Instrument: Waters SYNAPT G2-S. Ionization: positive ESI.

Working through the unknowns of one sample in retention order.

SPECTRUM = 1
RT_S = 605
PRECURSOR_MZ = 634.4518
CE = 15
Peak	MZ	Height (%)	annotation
1	121.0657	36	C8H9O+
2	133.0861	31	C6H13O3+
3	147.0809	19	C10H11O+
4	149.0972	22	C10H13O+
5	165.0915	12	C10H13O2+
6	247.2064	82	C17H27O+
7	291.2319	63	C19H31O2+
8	617.4230	93	C33H61O10+
9	618.4294	17
10	634.4513	100	C33H64NO10+ precursor
Annotation: [M+NH4]+ of C33H60O10; best candidate, uncertain: Nonoxynol-9, CCCCCCCCCc1ccc(OCCOCCOCCOCCOCCOCCOCCOCCOCCO)cc1. Class: Phenol ethers. Estimated probability 0.63.
Possible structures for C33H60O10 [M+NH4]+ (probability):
- Nonoxynol-9, CCCCCCCCCc1ccc(OCCOCCOCCOCCOCCOCCOCCOCCOCCO)cc1 0.63
- CCC(C)CC(C)(CC)c1ccc(OCCOCCOCCOCCOCCOCCOCCOCCOCCO)cc1 0.06
- CCC(C)CCC(CC)c1ccc(OCCOCCOCCOCCOCCOCCOCCOCCOCCO)cc1 0.04
- CCCCCCCCCc1ccccc1OCCOCCOCCOCCOCCOCCOCCOCCOCCO 0.04
- CCCCCCC(C)(C)c1ccc(OCCOCCOCCOCCOCCOCCOCCOCCOCCO)cc1 0.03
- not listed 0.20

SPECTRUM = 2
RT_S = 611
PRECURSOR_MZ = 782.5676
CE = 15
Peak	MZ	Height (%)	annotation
1	124.9987	5	C2H6O4P+
2	125.0018	2
3	184.0737	100	C5H15NO4P+
4	782.5679	38	C44H81NO8P+ precursor
Annotation: Ion C44H81NO8P+, likely [M+H]+ of C44H80NO8P; structure open. Class: Glycerophospholipids. Estimated probability 0.89.

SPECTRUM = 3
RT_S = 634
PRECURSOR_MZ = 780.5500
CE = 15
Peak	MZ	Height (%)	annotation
1	146.9821	5	C2H5NaO4P+
2	465.2372	2
3	575.5026	15
4	576.5074	1
5	597.4843	43
6	598.4882	4
7	721.4758	32	C39H71NaO8P+
8	722.4727	2	C38H70NNaO8P+
9	722.4879	1
10	780.5498	100	C42H80NNaO8P+ precursor
Annotation: Ion C42H80NNaO8P+, likely [M+Na]+ of C42H80NO8P; structure open. Class: Glycerophospholipids. Estimated probability 0.81.

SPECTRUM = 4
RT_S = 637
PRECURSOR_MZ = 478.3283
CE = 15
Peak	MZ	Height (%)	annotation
1	106.9888	7	C2H4O3P+
2	125.0000	4	C2H6O4P+
3	163.0144	27	C5H8O4P+
4	184.0719	7	C5H15NO4P+
5	283.2611	9	C18H35O2+
6	378.2401	4	C18H37NO5P+
7	419.2512	21
8	419.2626	4
9	420.2643	4
10	478.3278	100	C24H49NO6P+ precursor
Annotation: A weak lead: LPC O-16:2, C24H48NO6P, [M+H]+. Estimated probability 0.67.

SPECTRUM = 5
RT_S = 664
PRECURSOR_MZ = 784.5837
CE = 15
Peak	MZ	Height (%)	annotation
1	125.0009	5	C2H6O4P+
2	184.0737	100	C5H15NO4P+
3	784.5838	52	C44H83NO8P+ precursor
Annotation: Ion C44H83NO8P+, likely [M+H]+ of C44H82NO8P; structure open. Class: Glycerophospholipids. Estimated probability 0.87. The spectrum may be mixed.

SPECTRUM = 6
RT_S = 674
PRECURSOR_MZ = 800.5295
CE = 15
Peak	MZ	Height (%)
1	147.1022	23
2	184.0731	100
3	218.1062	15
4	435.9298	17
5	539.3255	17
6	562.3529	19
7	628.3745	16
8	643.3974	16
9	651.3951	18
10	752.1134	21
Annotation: Not annotated. The spectrum may be mixed.

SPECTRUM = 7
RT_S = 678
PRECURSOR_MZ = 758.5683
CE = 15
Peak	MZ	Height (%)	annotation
1	125.0002	5	C2H6O4P+
2	184.0738	100	C5H15NO4P+
3	758.5675	35	C42H81NO8P+ precursor
Annotation: Probably PC 34:2, C42H80NO8P, as [M+H]+. Estimated probability 0.81. The spectrum may be mixed.

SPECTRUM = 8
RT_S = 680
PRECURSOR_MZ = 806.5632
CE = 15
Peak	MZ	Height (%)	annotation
1	145.1239	6
2	184.0735	27	C5H15NO4P+
3	209.1250	4
4	601.5134	8
5	623.4892	12
6	623.5055	28
7	734.9386	5
8	747.4930	18	C43H72O8P+
9	747.5092	6
10	806.5617	100	C46H81NO8P+ precursor
Annotation: A weak lead: PC 38:6, C46H80NO8P, [M+H]+. This scan alone may not settle the call. Estimated probability 0.65. The spectrum may be mixed.

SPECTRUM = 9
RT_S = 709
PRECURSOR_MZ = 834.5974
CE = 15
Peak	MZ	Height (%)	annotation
1	101.0616	5
2	184.0732	100	C5H15NO4P+
3	446.7403	5
4	644.8814	6
5	655.7448	6
6	705.7338	5
7	731.8384	5
8	789.5151	7
9	833.0156	5
10	834.5970	83	C48H85NO8P+ precursor
Annotation: Tentative composition C48H85NO8P+. Estimated probability 0.58. The spectrum may be mixed.

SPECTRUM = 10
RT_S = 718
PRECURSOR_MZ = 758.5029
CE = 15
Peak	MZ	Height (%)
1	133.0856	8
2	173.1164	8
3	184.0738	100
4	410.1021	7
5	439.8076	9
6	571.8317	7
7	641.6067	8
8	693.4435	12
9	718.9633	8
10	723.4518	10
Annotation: Tentative formulas, best first: C40H72NO12+, score 0.09. The spectrum may be mixed.

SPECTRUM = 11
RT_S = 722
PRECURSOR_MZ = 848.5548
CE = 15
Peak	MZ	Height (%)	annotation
1	184.0757	7	C12H10NO+
2	272.7871	3
3	322.6627	3
4	634.3701	3
5	665.4847	5
6	789.4678	26
7	789.4833	39	C43H75KO8P+
8	789.5097	4
9	833.7905	3
10	848.5544	100	C46H84KNO8P+ precursor
Annotation: Probably PC 38:4, C46H84NO8P, as [M+K]+. This ion alone may not settle the call. Estimated probability 0.77. The spectrum may be mixed.

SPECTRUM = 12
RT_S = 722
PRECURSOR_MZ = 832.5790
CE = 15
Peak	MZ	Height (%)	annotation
1	133.0874	7
2	387.9806	4
3	433.2598	4
4	649.5162	67
5	650.5167	9
6	733.1675	4
7	762.8128	4
8	773.5094	36	C43H75NaO8P+
9	774.5081	6	C42H74NNaO8P+
10	832.5822	100	C46H84NNaO8P+ precursor
Annotation: Probably PC 38:4, C46H84NO8P, as [M+Na]+. This ion alone may not settle the call. Estimated probability 0.73. The spectrum may be mixed.

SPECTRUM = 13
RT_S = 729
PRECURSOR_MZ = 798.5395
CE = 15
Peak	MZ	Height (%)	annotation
1	162.9557	2
2	184.0729	3
3	304.1771	2
4	577.5192	4
5	597.5919	2
6	615.4743	4
7	739.4658	51	C39H73KO8P+
8	740.4803	4
9	791.7308	2
10	798.5389	100	C42H82KNO8P+ precursor
Annotation: Probably PC 34:1, C42H82NO8P, as [M+K]+. This ion alone may not settle the call. Estimated probability 0.85. The spectrum may be mixed.

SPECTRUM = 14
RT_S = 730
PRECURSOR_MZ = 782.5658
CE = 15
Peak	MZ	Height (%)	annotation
1	146.9820	9	C2H5NaO4P+
2	467.2517	6	C23H41NaO6P+
3	577.5118	12
4	577.5245	10	C37H69O4+
5	599.5034	55
6	600.4932	3
7	600.5031	3
8	723.4958	34	C39H73NaO8P+
9	724.4927	6	C38H72NNaO8P+
10	782.5667	100	C42H82NNaO8P+ precursor
Annotation: A weak lead: PC O-34:2;O, C42H82NO8P, [M+Na]+. Estimated probability 0.62. The spectrum may be mixed.

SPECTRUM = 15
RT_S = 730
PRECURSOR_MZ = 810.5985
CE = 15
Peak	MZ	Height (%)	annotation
1	109.0763	3
2	125.0001	5	C2H6O4P+
3	133.0852	2
4	184.0737	100	C5H15NO4P+
5	307.8721	4
6	586.3615	3
7	608.7542	3
8	708.0233	3
9	709.7591	3
10	810.5986	57	C46H85NO8P+ precursor
Annotation: Probably PC 38:4, C46H84NO8P, as [M+H]+. Estimated probability 0.74. The spectrum may be mixed.

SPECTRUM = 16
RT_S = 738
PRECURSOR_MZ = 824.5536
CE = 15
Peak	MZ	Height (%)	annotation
1	335.2147	1
2	401.4218	1
3	424.5101	2
4	603.5349	6
5	641.4902	3
6	765.4814	55	C41H75KO8P+
7	766.4804	1
8	766.4977	2
9	774.4685	1
10	824.5555	100	C44H84KNO8P+ precursor
Annotation: Probably PC 36:2, C44H84NO8P, as [M+K]+. This ion alone may not settle the call. Estimated probability 0.76. The spectrum may be mixed.

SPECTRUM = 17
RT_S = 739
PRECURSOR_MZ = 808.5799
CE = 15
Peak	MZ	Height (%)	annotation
1	146.9817	2	C2H5NaO4P+
2	155.1012	2
3	184.0738	2
4	603.5370	16
5	625.5128	46
6	626.5129	3
7	743.4607	2
8	749.5059	42	C41H75NaO8P+
9	750.5142	3
10	808.5806	100	C44H84NNaO8P+ precursor
Annotation: Tentative composition C44H84NNaO8P+. Class: Glycerophospholipids. Estimated probability 0.64. The spectrum may be mixed.

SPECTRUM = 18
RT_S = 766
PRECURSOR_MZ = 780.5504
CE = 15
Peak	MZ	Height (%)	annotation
1	104.1092	3
2	125.0007	9	C2H6O4P+
3	165.1022	3
4	184.0738	100	C5H15NO4P+
5	185.0779	2
6	290.0980	3
7	617.3870	4
8	628.3851	2
9	724.1821	9
10	780.5542	40	C44H79NO8P+ precursor
Annotation: Probably PC 36:5, C44H78NO8P, as [M+H]+. This scan alone may not settle the call. Estimated probability 0.75. The spectrum may be mixed.

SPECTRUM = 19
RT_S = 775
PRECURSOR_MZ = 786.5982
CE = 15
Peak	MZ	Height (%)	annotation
1	125.0020	11
2	184.0738	100	C5H15NO4P+
3	184.1196	2
4	786.5959	46	C44H85NO8P+ precursor
Annotation: Tentative composition C44H85NO8P+. Class: Glycerophospholipids. Estimated probability 0.70. The spectrum may be mixed.

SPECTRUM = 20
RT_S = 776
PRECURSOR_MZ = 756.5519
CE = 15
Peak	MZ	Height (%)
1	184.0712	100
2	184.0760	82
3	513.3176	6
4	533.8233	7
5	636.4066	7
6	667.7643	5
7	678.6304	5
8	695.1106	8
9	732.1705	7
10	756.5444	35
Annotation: Tentative composition C42H79NO8P+. The spectrum may be mixed.

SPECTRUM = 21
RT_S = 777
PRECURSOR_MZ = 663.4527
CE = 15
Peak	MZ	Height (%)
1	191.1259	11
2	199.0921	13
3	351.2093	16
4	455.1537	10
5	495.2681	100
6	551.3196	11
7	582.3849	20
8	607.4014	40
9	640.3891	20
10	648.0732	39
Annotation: Ion formula C42H64O4P+; adduct and structure open.

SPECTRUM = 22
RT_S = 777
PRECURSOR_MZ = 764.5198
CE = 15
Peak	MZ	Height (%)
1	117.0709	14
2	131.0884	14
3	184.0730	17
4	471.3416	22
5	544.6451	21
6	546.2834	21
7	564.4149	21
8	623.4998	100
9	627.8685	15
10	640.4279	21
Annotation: Tentative composition C43H75NO8P+. The spectrum may be mixed.

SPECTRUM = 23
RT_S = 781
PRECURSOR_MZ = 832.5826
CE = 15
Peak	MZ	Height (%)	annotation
1	125.0008	9	C2H6O4P+
2	184.0741	100
3	445.6877	3
4	535.8297	2
5	695.4254	2
6	704.4645	3
7	737.7192	2
8	832.5803	66	C48H83NO8P+ precursor
Annotation: Probably PC 40:7, C48H82NO8P, as [M+H]+. Estimated probability 0.89. The spectrum may be mixed.

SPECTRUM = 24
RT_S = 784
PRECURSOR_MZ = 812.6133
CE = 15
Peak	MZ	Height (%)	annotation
1	125.0022	4
2	184.0737	100	C5H15NO4P+
3	193.1355	5
4	252.1660	3
5	326.2744	4
6	467.3587	3
7	724.4645	3
8	740.1135	6
9	744.1599	3
10	812.6178	51	C46H87NO8P+ precursor
Annotation: Probably PC 38:3, C46H86NO8P, as [M+H]+. Estimated probability 0.74. The spectrum may be mixed.

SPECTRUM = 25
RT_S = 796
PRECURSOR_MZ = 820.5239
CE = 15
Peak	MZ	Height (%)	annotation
1	184.0711	2
2	184.0772	2
3	313.2705	1
4	637.4463	1
5	637.4616	8
6	761.4506	65	C39H72KNaO8P+
7	762.4602	2
8	820.5239	100	C42H81KNNaO8P+ precursor
Annotation: Tentative composition C42H81KNNaO8P+. This ion alone may not settle the call. Estimated probability 0.69.

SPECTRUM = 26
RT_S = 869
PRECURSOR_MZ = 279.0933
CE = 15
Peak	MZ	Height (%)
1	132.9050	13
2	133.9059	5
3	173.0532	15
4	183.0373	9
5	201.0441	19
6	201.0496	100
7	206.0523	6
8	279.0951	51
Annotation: Ion formula C18H16OP+; adduct and structure open. This scan alone may not settle the call. Some main peaks are unassigned, so the spectrum may be mixed.
